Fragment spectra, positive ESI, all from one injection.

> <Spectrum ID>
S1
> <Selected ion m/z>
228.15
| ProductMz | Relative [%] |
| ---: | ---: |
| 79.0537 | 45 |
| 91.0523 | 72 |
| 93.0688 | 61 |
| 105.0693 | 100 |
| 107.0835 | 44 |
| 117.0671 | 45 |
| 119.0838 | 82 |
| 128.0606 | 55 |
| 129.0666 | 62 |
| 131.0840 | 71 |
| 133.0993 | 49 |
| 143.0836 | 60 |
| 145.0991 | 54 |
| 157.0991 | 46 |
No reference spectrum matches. No confident formula. RT = 19.9 min

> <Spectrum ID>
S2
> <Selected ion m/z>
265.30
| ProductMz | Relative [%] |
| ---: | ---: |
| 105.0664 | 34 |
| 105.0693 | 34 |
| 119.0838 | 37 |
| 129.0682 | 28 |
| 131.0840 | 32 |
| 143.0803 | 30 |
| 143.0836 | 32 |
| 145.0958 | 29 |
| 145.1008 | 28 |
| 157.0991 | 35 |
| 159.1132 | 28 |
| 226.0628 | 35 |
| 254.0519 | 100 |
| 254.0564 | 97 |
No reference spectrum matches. No confident formula. RT = 19.9 min

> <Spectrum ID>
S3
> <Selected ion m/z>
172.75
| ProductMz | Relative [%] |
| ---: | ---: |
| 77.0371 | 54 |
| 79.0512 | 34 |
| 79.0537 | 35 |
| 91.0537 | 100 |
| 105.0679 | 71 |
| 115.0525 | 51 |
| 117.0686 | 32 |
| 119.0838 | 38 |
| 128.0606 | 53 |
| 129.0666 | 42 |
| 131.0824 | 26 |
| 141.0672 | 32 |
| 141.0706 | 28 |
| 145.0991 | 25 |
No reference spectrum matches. No confident formula. RT = 19.9 min

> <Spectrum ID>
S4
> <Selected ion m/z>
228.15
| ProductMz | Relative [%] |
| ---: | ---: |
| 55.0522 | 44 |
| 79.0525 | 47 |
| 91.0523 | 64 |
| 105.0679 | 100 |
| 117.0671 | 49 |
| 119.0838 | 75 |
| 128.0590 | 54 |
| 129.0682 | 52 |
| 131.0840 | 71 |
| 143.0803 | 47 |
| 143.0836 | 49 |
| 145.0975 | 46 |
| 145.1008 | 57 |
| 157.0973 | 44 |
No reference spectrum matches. No confident formula. RT = 19.9 min

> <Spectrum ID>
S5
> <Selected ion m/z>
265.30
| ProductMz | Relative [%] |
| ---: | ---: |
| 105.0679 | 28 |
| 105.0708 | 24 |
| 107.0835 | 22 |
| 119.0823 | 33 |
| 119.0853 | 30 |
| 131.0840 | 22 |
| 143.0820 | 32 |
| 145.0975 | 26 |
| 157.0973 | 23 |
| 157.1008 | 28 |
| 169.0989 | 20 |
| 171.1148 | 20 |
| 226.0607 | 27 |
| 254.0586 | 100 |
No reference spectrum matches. No confident formula. RT = 19.9 min

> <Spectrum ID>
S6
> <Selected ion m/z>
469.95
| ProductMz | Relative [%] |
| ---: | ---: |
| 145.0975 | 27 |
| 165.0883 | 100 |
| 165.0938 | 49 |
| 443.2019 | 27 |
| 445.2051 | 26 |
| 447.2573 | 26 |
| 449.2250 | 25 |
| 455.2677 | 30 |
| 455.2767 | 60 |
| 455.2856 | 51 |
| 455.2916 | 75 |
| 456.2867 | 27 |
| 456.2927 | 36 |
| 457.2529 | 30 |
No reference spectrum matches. No confident formula. RT = 19.9 min

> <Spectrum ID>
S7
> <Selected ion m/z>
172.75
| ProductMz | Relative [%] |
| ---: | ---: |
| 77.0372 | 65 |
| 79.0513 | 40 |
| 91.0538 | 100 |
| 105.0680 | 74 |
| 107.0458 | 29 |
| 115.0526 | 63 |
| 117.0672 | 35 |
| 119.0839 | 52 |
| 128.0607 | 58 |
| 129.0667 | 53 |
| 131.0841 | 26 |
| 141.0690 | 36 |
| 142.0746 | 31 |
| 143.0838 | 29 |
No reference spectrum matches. No confident formula. RT = 20.0 min

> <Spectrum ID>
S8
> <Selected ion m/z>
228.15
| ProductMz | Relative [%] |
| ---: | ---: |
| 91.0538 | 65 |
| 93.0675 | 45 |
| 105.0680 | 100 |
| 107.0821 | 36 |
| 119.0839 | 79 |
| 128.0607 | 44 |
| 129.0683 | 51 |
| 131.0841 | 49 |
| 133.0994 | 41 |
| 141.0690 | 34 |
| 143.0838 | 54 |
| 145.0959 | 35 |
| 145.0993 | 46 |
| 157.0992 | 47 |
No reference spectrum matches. No confident formula. RT = 20.0 min

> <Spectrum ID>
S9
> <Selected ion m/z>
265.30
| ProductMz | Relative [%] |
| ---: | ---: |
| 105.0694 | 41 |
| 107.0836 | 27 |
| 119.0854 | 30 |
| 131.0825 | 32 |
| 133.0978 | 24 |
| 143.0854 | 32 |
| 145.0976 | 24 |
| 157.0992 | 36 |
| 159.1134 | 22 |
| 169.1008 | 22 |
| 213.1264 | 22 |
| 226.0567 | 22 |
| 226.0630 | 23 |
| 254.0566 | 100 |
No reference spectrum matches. No confident formula. RT = 20.0 min

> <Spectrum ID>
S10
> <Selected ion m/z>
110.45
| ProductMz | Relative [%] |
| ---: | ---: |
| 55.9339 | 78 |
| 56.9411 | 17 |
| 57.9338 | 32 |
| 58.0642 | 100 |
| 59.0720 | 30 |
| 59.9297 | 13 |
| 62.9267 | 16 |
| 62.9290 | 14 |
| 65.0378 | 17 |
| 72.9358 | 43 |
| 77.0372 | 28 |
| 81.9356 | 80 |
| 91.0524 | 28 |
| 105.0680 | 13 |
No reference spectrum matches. No confident formula. RT = 20.0 min

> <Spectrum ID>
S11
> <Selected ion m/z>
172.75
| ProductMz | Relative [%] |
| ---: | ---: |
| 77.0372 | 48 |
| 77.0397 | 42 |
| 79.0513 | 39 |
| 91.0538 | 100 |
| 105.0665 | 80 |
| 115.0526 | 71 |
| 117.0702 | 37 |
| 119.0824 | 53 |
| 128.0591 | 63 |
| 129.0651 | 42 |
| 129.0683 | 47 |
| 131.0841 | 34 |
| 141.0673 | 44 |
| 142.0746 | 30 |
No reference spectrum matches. No confident formula. RT = 20.0 min

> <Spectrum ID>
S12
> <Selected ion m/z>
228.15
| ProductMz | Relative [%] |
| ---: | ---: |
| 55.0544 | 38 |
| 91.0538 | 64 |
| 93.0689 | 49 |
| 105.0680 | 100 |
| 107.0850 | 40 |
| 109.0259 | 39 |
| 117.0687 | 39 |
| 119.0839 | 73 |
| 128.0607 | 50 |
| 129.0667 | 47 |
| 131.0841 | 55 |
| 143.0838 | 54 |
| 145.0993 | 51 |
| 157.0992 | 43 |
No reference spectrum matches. No confident formula. Fragments with one fitting formula: 55.0544 C4H7+. RT = 20.0 min

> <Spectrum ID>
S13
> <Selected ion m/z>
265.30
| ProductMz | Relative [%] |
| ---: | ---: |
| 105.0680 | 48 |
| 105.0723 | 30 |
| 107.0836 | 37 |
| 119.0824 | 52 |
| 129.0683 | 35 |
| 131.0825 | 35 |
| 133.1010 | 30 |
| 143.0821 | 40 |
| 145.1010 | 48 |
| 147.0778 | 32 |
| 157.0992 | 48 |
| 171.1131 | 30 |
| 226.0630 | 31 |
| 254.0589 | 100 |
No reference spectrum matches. No confident formula. RT = 20.0 min

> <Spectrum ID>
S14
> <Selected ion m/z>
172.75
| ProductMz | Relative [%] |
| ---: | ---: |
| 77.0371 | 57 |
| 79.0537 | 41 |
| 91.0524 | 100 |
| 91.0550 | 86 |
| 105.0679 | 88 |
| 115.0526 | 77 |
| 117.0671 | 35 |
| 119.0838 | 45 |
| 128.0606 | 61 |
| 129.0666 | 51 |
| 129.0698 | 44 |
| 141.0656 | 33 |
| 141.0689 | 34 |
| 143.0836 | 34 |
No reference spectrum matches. No confident formula. RT = 20.0 min

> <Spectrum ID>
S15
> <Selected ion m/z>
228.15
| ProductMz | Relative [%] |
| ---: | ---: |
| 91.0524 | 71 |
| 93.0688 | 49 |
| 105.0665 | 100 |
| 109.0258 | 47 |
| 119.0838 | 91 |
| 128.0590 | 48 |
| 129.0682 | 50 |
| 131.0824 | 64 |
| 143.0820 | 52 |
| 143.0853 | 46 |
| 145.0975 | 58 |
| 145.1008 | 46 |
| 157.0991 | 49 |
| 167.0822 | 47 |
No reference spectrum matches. No confident formula. RT = 20.0 min

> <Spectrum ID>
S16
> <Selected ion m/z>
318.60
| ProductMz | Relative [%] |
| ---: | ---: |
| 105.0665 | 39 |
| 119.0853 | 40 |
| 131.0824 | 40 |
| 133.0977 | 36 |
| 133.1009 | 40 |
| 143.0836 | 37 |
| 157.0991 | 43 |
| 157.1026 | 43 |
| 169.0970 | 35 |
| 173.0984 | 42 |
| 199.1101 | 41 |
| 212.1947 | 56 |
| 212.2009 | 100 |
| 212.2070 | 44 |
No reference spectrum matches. No confident formula. RT = 20.0 min

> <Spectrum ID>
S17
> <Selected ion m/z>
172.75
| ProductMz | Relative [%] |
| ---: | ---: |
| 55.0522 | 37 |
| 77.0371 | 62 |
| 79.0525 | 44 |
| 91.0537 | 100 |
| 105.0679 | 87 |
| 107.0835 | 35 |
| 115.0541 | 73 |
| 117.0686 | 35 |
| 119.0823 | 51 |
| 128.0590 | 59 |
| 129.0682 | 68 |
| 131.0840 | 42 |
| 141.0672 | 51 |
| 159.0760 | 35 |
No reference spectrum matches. No confident formula. RT = 20.0 min

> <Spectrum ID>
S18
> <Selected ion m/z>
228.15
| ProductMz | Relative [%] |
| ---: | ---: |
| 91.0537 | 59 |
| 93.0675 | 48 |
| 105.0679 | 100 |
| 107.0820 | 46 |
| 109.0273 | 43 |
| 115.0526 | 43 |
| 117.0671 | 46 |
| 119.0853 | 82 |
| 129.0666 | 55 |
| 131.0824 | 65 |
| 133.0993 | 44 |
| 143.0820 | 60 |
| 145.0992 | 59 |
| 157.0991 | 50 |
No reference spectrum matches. No confident formula. Fragments with one fitting formula: 119.0853 C9H11+, 107.0820 C3H11N2O2+. RT = 20.0 min

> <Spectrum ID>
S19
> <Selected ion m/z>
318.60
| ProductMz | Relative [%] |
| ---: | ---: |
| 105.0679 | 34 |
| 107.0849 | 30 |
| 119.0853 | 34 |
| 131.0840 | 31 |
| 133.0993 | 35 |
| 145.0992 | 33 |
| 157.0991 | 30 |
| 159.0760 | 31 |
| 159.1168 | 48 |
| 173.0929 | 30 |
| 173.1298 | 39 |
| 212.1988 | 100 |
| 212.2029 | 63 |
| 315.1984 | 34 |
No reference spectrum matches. No confident formula. RT = 20.0 min

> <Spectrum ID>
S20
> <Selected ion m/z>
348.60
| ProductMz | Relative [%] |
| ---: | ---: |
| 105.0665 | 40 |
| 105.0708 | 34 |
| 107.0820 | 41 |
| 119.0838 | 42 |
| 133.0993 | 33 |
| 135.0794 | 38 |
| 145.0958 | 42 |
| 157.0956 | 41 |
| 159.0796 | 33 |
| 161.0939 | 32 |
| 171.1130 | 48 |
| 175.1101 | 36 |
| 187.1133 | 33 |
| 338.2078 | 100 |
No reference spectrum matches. No confident formula. Fragments with one fitting formula: 107.0820 C3H11N2O2+. RT = 20.0 min

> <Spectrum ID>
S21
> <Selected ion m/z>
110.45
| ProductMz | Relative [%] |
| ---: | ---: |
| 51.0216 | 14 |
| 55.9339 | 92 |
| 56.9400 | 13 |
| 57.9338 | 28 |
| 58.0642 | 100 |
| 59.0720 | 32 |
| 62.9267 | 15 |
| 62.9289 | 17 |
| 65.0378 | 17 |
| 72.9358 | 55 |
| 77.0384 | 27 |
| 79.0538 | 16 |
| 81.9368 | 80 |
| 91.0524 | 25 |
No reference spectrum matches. No confident formula. RT = 20.0 min

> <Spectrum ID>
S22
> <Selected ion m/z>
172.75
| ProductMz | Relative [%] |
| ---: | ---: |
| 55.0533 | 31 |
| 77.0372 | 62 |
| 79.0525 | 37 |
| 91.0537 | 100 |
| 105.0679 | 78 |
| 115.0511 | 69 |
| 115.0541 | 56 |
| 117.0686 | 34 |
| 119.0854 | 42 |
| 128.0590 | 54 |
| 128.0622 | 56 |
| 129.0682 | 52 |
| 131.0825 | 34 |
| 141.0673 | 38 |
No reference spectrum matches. No confident formula. RT = 20.0 min

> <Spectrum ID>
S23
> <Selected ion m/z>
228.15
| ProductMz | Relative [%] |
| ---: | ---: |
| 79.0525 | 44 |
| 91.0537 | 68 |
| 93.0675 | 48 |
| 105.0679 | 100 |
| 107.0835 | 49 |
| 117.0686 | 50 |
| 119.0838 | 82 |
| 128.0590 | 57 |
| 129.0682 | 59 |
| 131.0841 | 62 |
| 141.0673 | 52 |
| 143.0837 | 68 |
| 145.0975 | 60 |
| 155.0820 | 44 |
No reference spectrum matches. No confident formula. RT = 20.0 min

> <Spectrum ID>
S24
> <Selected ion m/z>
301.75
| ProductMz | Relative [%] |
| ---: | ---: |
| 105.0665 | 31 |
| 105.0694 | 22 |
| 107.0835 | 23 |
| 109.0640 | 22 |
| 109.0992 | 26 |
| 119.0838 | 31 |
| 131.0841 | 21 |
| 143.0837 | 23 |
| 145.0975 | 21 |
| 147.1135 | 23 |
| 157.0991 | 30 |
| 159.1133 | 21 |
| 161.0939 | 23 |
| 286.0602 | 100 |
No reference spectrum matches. No confident formula. RT = 20.0 min

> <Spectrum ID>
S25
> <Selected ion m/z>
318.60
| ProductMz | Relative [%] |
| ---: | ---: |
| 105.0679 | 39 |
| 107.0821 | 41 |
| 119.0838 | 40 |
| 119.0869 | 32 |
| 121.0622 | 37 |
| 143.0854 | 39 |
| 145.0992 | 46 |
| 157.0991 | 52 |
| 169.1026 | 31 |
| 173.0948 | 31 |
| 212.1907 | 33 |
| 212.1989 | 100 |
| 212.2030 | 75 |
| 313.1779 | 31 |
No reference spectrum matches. No confident formula. Fragments with one fitting formula: 107.0821 C3H11N2O2+. RT = 20.0 min

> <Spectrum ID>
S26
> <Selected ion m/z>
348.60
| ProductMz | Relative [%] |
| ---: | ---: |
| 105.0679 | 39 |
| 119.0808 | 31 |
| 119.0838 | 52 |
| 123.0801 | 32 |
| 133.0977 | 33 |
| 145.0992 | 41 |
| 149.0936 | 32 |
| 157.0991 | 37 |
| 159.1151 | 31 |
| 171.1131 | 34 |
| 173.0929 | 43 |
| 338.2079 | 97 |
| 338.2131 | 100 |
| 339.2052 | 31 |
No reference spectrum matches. No confident formula. Fragments with one fitting formula: 123.0801 C8H11O+. RT = 20.0 min

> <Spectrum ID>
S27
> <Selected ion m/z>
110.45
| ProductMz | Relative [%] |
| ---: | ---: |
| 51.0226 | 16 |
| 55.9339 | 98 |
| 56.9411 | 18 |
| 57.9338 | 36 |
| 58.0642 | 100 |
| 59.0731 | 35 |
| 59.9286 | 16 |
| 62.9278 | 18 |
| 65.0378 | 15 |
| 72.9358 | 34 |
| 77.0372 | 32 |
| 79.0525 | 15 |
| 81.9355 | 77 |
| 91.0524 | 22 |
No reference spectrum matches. No confident formula. RT = 20.0 min

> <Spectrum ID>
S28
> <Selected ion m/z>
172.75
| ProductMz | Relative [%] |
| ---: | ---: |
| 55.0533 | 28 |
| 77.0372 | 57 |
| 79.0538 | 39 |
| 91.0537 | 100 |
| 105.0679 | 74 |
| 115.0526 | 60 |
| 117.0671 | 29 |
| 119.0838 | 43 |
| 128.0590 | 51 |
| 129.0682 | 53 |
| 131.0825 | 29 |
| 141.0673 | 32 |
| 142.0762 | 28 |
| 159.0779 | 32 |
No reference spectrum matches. No confident formula. RT = 20.0 min

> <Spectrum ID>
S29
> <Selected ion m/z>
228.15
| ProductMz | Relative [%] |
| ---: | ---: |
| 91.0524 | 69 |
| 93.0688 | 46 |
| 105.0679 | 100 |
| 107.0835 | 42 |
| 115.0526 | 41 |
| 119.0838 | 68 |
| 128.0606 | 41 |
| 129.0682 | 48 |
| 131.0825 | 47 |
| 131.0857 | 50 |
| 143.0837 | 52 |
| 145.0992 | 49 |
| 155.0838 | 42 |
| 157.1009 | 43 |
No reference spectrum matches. No confident formula. RT = 20.0 min

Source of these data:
Study organism: Water
Method: in-house method, reversed-phase LC-HRMS
Material: river water passive sampler extract
Repository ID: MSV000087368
